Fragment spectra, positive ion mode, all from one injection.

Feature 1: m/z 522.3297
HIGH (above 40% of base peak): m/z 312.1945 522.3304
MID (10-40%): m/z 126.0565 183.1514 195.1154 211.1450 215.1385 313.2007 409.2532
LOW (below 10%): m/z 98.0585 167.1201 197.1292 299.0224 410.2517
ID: Ion C26H44N5O6+, likely [M+H]+ of C26H43N5O6; structure open. Likely class: Polypeptides. A better scan would help confirm this. Observed at 2.5 min.
Chance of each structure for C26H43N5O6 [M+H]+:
- CCC(C)C(N)C(=O)N1CCCC1C(=O)N1CCCC1C(=O)N1CCCC1C(=O)NC(C(=O)O)C(C)C (in silico): 0.08
- CC(C)CC(N)C(=O)N1CCCC1C(=O)N1CCCC1C(=O)N1CCCC1C(=O)NC(C(=O)O)C(C)C (in silico): 0.07
- not listed: 0.85
Assigned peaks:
- m/z 197.1292 C10H17N2O2+
- m/z 211.1450 C11H19N2O2+
- m/z 410.2517 C20H34N4O5+•
- m/z 522.3304 C26H44N5O6+ (precursor)

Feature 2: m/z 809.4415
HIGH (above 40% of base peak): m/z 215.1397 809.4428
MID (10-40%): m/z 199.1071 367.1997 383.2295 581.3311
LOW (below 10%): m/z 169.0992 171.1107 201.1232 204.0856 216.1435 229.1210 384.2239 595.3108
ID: Ion formula probably C37H61N8O12+. Observed at 2.5 min.
Assigned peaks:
- m/z 199.1071 C7H13N5O2+•
- m/z 215.1397 C10H19N2O3+
- m/z 229.1210 C11H13N6+
- m/z 809.4428 C37H61N8O12+ (precursor)

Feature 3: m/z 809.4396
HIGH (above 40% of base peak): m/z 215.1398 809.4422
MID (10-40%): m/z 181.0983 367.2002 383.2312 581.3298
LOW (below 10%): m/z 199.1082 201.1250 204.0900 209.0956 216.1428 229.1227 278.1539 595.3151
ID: Ion formula probably C37H61N8O12+. Observed at 2.5 min.
Assigned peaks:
- m/z 181.0983 C9H13N2O2+
- m/z 199.1082 C9H15N2O3+
- m/z 201.1250 C9H17N2O3+
- m/z 209.0956 C13H11N3+•
- m/z 215.1398 C10H19N2O3+
- m/z 229.1227 C15H17O2+
- m/z 595.3151 C31H47O11+
- m/z 809.4422 C37H61N8O12+ (precursor)

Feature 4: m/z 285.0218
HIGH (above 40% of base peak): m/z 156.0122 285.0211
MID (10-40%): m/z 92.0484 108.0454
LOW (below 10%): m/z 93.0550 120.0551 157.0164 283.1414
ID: Tentatively Sulfachloropyridazine, Nc1ccc(S(=O)(=O)Nc2ccc(Cl)nn2)cc1 (C10H9ClN4O2S, [M+H]+). Likely class: Benzene and substituted derivatives. A better scan would help confirm this. Observed at 2.5 min.
Chance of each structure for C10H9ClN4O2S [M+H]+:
- Sulfachloropyridazine, Nc1ccc(S(=O)(=O)Nc2ccc(Cl)nn2)cc1: 0.54
- Sulfaclozine, Nc1ccc(S(=O)(=O)Nc2cncc(Cl)n2)cc1: 0.28
- sulfachlorpyrazine, Nc1ccc(S(=O)(=O)Nc2cnc(Cl)cn2)cc1: 0.03
- not listed: 0.15
Assigned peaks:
- m/z 108.0454 C6H6NO+
- m/z 156.0122 C6H6NO2S+
- m/z 285.0211 C10H10ClN4O2S+ (precursor)

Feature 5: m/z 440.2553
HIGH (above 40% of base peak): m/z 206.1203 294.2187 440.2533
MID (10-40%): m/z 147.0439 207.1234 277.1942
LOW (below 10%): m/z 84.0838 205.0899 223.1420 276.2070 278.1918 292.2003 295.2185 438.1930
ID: Composition C25H34N3O4+; not identified further. A better scan would help confirm this. Observed at 2.5 min.

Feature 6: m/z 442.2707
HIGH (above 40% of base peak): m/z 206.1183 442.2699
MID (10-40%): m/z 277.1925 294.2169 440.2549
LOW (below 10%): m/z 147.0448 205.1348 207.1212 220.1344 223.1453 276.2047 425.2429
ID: Ion C25H36N3O4+, likely [M+H]+ of C25H35N3O4; structure open. Likely class: Phenols. Observed at 2.6 min.
Chance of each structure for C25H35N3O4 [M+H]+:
- NCCCCN(CCCNC(=O)CCc1ccc(O)cc1)C(=O)CCc1ccc(O)cc1 (in silico): 0.11
- O=C(CCc1ccc(O)cc1)NCCCCNCCCNC(=O)CCc1ccc(O)cc1 (in silico): 0.05
- not listed: 0.84
Assigned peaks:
- m/z 147.0448 C9H7O2+
- m/z 205.1348 C12H17N2O+
- m/z 206.1183 C12H16NO2+
- m/z 220.1344 C13H18NO2+
- m/z 223.1453 C12H19N2O2+
- m/z 277.1925 C16H25N2O2+
- m/z 425.2429 C25H33N2O4+ loss of NH3
- m/z 442.2699 C25H36N3O4+ (precursor)

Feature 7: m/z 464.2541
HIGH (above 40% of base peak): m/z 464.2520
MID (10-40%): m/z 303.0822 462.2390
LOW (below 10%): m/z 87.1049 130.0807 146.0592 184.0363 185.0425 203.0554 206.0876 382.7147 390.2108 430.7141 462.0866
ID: Composition C25H35N3NaO4+; not identified further. Another ion of the same compound would help confirm this. Observed at 2.6 min.

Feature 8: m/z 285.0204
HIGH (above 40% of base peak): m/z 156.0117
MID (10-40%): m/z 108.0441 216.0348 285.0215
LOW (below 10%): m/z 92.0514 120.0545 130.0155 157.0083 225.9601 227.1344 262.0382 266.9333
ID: Tentatively Sulfachloropyridazine, Nc1ccc(S(=O)(=O)Nc2ccc(Cl)nn2)cc1 (C10H9ClN4O2S, [M+H]+). Likely class: Benzene and substituted derivatives. Observed at 2.6 min.
Chance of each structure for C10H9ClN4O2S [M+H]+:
- Sulfachloropyridazine, Nc1ccc(S(=O)(=O)Nc2ccc(Cl)nn2)cc1: 0.56
- Sulfaclozine, Nc1ccc(S(=O)(=O)Nc2cncc(Cl)n2)cc1: 0.28
- not listed: 0.16
Assigned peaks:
- m/z 108.0441 C6H6NO+
- m/z 156.0117 C6H6NO2S+
- m/z 285.0215 C10H10ClN4O2S+ (precursor)

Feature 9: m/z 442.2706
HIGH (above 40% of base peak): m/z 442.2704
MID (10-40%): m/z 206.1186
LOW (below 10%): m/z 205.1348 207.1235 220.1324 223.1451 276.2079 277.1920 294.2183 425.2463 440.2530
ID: Ion C25H36N3O4+, likely [M+H]+ of C25H35N3O4; structure open. Likely class: Phenols. Observed at 2.6 min.
Chance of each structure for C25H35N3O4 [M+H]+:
- NCCCCN(CCCNC(=O)CCc1ccc(O)cc1)C(=O)CCc1ccc(O)cc1 (in silico): 0.11
- O=C(CCc1ccc(O)cc1)NCCCCNCCCNC(=O)CCc1ccc(O)cc1 (in silico): 0.05
- not listed: 0.84
Assigned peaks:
- m/z 205.1348 C12H17N2O+
- m/z 206.1186 C12H16NO2+
- m/z 223.1451 C12H19N2O2+
- m/z 276.2079 C16H26N3O+
- m/z 277.1920 C16H25N2O2+
- m/z 294.2183 C16H28N3O2+
- m/z 425.2463 C25H33N2O4+ loss of NH3
- m/z 442.2704 C25H36N3O4+ (precursor)

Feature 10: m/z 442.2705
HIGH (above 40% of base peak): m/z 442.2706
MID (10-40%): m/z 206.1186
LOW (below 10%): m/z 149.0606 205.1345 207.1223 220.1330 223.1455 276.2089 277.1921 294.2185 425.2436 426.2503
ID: Ion C25H36N3O4+, likely [M+H]+ of C25H35N3O4; structure open. Likely class: Phenols. Observed at 2.6 min.
Chance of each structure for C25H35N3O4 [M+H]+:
- NCCCCN(CCCNC(=O)CCc1ccc(O)cc1)C(=O)CCc1ccc(O)cc1 (in silico): 0.11
- O=C(CCc1ccc(O)cc1)NCCCCNCCCNC(=O)CCc1ccc(O)cc1 (in silico): 0.05
- not listed: 0.84
Assigned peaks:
- m/z 149.0606 C9H9O2+
- m/z 205.1345 C12H17N2O+
- m/z 206.1186 C12H16NO2+
- m/z 220.1330 C13H18NO2+
- m/z 223.1455 C12H19N2O2+
- m/z 276.2089 C16H26N3O+
- m/z 277.1921 C16H25N2O2+
- m/z 294.2185 C16H28N3O2+
- m/z 425.2436 C25H33N2O4+ loss of NH3
- m/z 442.2706 C25H36N3O4+ (precursor)

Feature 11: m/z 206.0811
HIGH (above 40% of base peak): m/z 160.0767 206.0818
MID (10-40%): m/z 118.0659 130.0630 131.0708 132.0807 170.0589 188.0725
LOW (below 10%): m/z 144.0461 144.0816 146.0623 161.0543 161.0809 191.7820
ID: Composition C11H12NO3+; not identified further. A better scan would help confirm this. Observed at 2.6 min.

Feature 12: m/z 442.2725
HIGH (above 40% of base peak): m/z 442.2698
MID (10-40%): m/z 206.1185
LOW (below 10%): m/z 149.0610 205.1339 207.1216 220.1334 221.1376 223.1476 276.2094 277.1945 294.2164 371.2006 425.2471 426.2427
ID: Ion C25H36N3O4+, likely [M+H]+ of C25H35N3O4; structure open. Likely class: Phenols. Observed at 2.6 min.
Chance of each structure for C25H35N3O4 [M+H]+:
- NCCCCN(CCCNC(=O)CCc1ccc(O)cc1)C(=O)CCc1ccc(O)cc1 (in silico): 0.11
- O=C(CCc1ccc(O)cc1)NCCCCNCCCNC(=O)CCc1ccc(O)cc1 (in silico): 0.05
- not listed: 0.84
Assigned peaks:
- m/z 149.0610 C9H9O2+
- m/z 205.1339 C12H17N2O+
- m/z 206.1185 C12H16NO2+
- m/z 220.1334 C13H18NO2+
- m/z 277.1945 C21H25+
- m/z 425.2471 C25H33N2O4+ loss of NH3
- m/z 426.2427 C24H32N3O4+ loss of CH4

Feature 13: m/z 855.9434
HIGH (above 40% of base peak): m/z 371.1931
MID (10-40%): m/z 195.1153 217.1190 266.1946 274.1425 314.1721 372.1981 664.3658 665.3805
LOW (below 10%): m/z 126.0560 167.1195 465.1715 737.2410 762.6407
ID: Small ions: 167.1195 C9H15N2O+, 126.0560 C6H8NO2+. No formula scored well. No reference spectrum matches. Observed at 2.6 min.

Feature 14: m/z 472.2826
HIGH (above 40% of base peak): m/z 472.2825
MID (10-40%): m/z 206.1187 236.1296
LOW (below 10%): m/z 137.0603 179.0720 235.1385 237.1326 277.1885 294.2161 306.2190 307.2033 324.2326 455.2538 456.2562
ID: Ion formula probably C26H38N3O5+. Observed at 2.6 min.
Chance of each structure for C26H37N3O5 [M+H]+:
- COc1cc(CCC(=O)NCCCN(CCCCN)C(=O)CCc2ccc(O)cc2)ccc1O (in silico): 0.07
- COc1cc(CCC(=O)NCCCCNCCCNC(=O)CCc2ccc(O)cc2)ccc1O (in silico): 0.03
- not listed: 0.90
Assigned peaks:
- m/z 137.0603 C8H9O2+
- m/z 179.0720 C10H11O3+
- m/z 206.1187 C12H16NO2+
- m/z 236.1296 C13H18NO3+
- m/z 306.2190 C17H28N3O2+
- m/z 307.2033 C17H27N2O3+
- m/z 324.2326 C22H30NO+
- m/z 455.2538 C26H35N2O5+ loss of NH3
- m/z 472.2825 C26H38N3O5+ (precursor)

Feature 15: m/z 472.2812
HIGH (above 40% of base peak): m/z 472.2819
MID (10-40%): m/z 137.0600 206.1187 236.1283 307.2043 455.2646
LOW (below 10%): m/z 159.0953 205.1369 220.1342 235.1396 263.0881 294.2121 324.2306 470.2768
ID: Ion formula probably C26H38N3O5+. A better scan would help confirm this. Observed at 2.7 min.
Assigned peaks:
- m/z 137.0600 C8H9O2+
- m/z 206.1187 C12H16NO2+
- m/z 220.1342 C13H18NO2+
- m/z 236.1283 C13H18NO3+
- m/z 307.2043 C17H27N2O3+
- m/z 472.2819 C26H38N3O5+ (precursor)

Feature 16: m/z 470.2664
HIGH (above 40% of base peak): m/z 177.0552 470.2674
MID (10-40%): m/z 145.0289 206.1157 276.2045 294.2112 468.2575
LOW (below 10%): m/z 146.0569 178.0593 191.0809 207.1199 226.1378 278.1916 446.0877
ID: Ion C26H36N3O5+, likely [M+H]+ of C26H35N3O5; structure open. A better scan would help confirm this. Observed at 2.7 min.
Assigned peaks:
- m/z 145.0289 C9H5O2+
- m/z 146.0569 C4H8N3O3+
- m/z 177.0552 C10H9O3+
- m/z 278.1916 C20H24N+
- m/z 294.2112 C20H26N2+•
- m/z 470.2674 C26H36N3O5+ (precursor)

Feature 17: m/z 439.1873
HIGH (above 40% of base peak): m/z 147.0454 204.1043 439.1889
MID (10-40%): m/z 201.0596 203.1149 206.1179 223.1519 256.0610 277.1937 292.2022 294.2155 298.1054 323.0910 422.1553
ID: Ion formula probably C24H27N2O6+. A better scan would help confirm this. Observed at 2.7 min.

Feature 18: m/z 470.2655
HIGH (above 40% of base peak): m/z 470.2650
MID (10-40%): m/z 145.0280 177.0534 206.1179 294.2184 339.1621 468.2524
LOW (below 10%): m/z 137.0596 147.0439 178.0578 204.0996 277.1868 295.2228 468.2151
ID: Ion formula probably C26H36N3O5+. Observed at 2.7 min.
Assigned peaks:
- m/z 137.0596 C8H9O2+
- m/z 147.0439 C9H7O2+
- m/z 177.0534 C8H7N3O2+•
- m/z 204.0996 C7H14N3O4+
- m/z 206.1179 C12H16NO2+
- m/z 294.2184 C16H28N3O2+
- m/z 339.1621 C21H23O4+
- m/z 470.2650 C26H36N3O5+ (precursor)

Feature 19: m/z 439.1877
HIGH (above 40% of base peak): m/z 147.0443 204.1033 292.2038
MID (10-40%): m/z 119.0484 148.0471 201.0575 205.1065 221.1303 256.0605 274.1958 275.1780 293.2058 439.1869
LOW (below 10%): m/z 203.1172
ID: Ion C24H27N2O6+, likely [M+H]+ of C24H26N2O6; structure open. A better scan would help confirm this. Observed at 2.8 min.
Assigned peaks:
- m/z 147.0443 C9H7O2+
- m/z 204.1033 C12H14NO2+
- m/z 221.1303 C12H17N2O2+
- m/z 256.0605 C14H10NO4+
- m/z 275.1780 C16H23N2O2+
- m/z 439.1869 C24H27N2O6+ (precursor)

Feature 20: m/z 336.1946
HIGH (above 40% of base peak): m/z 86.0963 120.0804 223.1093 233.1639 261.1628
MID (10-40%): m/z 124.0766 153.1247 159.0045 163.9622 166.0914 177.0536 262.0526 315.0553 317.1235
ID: Ion formula probably C17H26N3O4+. A better scan would help confirm this. Observed at 2.8 min.

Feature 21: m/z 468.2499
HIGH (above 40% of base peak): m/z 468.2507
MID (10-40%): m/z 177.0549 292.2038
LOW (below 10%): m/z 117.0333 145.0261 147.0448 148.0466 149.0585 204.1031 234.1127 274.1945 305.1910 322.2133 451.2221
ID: Tentatively COc1cc(C=CC(=O)NCCCCNCCCNC(=O)C=Cc2ccc(O)cc2)ccc1O or a related isomer (C26H33N3O5, [M+H]+). Observed at 2.8 min.
Chance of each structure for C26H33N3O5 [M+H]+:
- COc1cc(C=CC(=O)N(CCCN)CCCCNC(=O)C=Cc2ccc(O)cc2)ccc1O: 0.09
- COc1cc(C=CC(=O)NCCCCN(CCCN)C(=O)C=Cc2ccc(O)cc2)ccc1O: 0.08
- COc1cc(C=CC(=O)N(CCCCN)CCCNC(=O)C=Cc2ccc(O)cc2)ccc1O: 0.07
- COc1cc(C=CC(=O)NCCCCNCCCNC(=O)C=Cc2ccc(O)cc2)ccc1O: 0.06
- COc1cc(C=CC(=O)NCCCN(CCCCN)C(=O)C=Cc2ccc(O)cc2)ccc1O: 0.04
- not listed: 0.66
Assigned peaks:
- m/z 117.0333 C8H5O+
- m/z 147.0448 C9H7O2+
- m/z 149.0585 C7H7N3O+•
- m/z 177.0549 C10H9O3+
- m/z 204.1031 C12H14NO2+
- m/z 234.1127 C13H16NO3+
- m/z 274.1945 C18H26O2+•
- m/z 292.2038 C16H26N3O2+
- m/z 305.1910 C22H25O+
- m/z 322.2133 C17H28N3O3+
- m/z 451.2221 C26H31N2O5+ loss of NH3
- m/z 468.2507 C26H34N3O5+ (precursor)

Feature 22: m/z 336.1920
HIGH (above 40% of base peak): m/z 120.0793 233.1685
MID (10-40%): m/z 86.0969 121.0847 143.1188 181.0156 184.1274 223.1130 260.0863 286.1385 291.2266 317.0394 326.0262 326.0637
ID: Ion formula probably C17H26N3O4+. Observed at 2.8 min.

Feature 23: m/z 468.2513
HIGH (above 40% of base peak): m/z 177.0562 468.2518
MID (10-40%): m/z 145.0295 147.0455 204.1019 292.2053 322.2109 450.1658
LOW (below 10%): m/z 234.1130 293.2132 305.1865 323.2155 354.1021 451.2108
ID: Ion C26H34N3O5+, likely [M+H]+ of C26H33N3O5; structure open. Observed at 2.8 min.
Chance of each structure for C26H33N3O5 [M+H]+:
- COc1cc(C=CC(=O)NCCCCNCCCNC(=O)C=Cc2ccc(O)cc2)ccc1O: 0.19
- COc1cc(C=CC(=O)NCCCNCCCCNC(=O)C=Cc2ccc(O)cc2)ccc1O: 0.06
- COc1cc(C=CC(=O)N(CCCN)CCCCNC(=O)C=Cc2ccc(O)cc2)ccc1O: 0.06
- COc1cc(C=CC(=O)NCCCCNCCCNC(=O)C=Cc2cccc(O)c2)ccc1O (in silico): 0.05
- COc1cc(C=CC(=O)N(CCCCN)CCCNC(=O)C=Cc2ccc(O)cc2)ccc1O: 0.04
- not listed: 0.60
Assigned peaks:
- m/z 145.0295 C9H5O2+
- m/z 147.0455 C9H7O2+
- m/z 177.0562 C10H9O3+
- m/z 204.1019 C12H14NO2+
- m/z 234.1130 C13H16NO3+
- m/z 292.2053 C18H28O3+•
- m/z 293.2132 C18H29O3+
- m/z 305.1865 C17H25N2O3+
- m/z 468.2518 C26H34N3O5+ (precursor)

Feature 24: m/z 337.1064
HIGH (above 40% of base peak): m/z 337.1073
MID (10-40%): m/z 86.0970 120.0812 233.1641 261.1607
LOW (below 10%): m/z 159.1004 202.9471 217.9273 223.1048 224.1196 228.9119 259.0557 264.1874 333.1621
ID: Small ions: 120.0812 C8H10N+, 86.0970 C5H12N+. Often a marker: 120.0812 (phenylalanine immonium), 86.0970 (leucine or isoleucine immonium); isomers are possible. No formula scored well. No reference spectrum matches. Observed at 2.9 min.

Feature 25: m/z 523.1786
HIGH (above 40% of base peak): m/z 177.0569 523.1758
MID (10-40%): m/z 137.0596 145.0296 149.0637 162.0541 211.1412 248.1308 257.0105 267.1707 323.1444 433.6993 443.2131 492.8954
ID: Ion C24H31N2O9S+, likely [M+H]+ of C24H30N2O9S; structure open. A better scan would help confirm this. Observed at 2.9 min.
Chance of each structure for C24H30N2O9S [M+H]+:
- COc1cc(CCC(=O)NCCCCNC(=O)C=Cc2ccc(OS(=O)(=O)O)c(OC)c2)ccc1O (in silico): 0.13
- not listed: 0.87
Assigned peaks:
- m/z 137.0596 C8H9O2+
- m/z 145.0296 C9H5O2+
- m/z 149.0637 C6H13O2S+
- m/z 177.0569 C13H7N+•
- m/z 248.1308 C17H16N2+•
- m/z 267.1707 C14H23N2O3+
- m/z 523.1758 C24H31N2O9S+ (precursor)

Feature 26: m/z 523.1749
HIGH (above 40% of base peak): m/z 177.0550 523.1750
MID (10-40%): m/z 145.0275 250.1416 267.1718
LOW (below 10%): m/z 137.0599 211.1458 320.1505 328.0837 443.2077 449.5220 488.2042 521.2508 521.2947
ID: Ion C24H31N2O9S+, likely [M+H]+ of C24H30N2O9S; structure open. Likely class: Cinnamic acids and derivatives. A better scan would help confirm this. Observed at 2.9 min.
Chance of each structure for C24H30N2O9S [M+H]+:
- COc1cc(CCC(=O)NCCCCNC(=O)C=Cc2ccc(OS(=O)(=O)O)c(OC)c2)ccc1O (in silico): 0.15
- not listed: 0.85
Assigned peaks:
- m/z 137.0599 C8H9O2+
- m/z 177.0550 C10H9O3+
- m/z 211.1458 C11H19N2O2+
- m/z 267.1718 C14H23N2O3+
- m/z 320.1505 C17H22NO5+
- m/z 328.0837 C17H14NO6+
- m/z 523.1750 C24H31N2O9S+ (precursor)

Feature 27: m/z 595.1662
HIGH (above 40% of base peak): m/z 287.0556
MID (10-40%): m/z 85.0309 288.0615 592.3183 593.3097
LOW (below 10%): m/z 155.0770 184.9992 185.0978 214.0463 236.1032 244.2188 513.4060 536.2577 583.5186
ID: Tentatively Cyanidin-3-O-rutinoside, CC1OC(OCC2OC(Oc3cc4c(O)cc(O)cc4[o+]c3-c3ccc(O)c(O)c3)C(O)C(O)C2O)C(O)C(O)C1O or a related isomer (C27H31O15, [M]+). Likely class: Flavonoids. Observed at 2.9 min.
Chance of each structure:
- Cyanidin-3-O-rutinoside, CC1OC(OCC2OC(Oc3cc4c(O)cc(O)cc4[o+]c3-c3ccc(O)c(O)c3)C(O)C(O)C2O)C(O)C(O)C1O as [M]+: 0.36
- Veronicastroside, CC1OC(OC2C(Oc3cc(O)c4c(=O)cc(-c5ccc(O)c(O)c5)oc4c3)OC(CO)C(O)C2O)C(O)C(O)C1O as [M+H]+: 0.04
- kaempferol-3-O-rutinoside, CC1OC(OCC2OC(Oc3c(-c4ccc(O)cc4)oc4cc(O)cc(O)c4c3=O)C(O)C(O)C2O)C(O)C(O)C1O as [M+H]+: 0.03
- not listed: 0.57
Assigned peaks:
- m/z 185.0978 C13H13O+
- m/z 287.0556 C15H11O6+

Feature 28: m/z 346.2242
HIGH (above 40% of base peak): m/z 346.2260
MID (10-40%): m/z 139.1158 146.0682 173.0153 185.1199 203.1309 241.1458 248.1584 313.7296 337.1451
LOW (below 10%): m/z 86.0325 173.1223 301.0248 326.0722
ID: Composition C17H32NO6+; not identified further. A better scan would help confirm this. Observed at 2.9 min.

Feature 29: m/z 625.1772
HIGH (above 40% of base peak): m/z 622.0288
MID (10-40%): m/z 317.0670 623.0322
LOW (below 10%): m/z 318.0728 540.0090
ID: Composition C28H33O16+; not identified further. Much of the strong signal is not assigned to this ion. Observed at 2.9 min.

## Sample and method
Sample origin: Homo sapiens
MS platform: impact
Extract: ethanol-water (9:1)
Material: feces
Clinical group: healthy
Method: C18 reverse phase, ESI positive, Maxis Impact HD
Time: day 2
Study: Malawi Legume Study
Keywords: Stool, metabolomics
MassIVE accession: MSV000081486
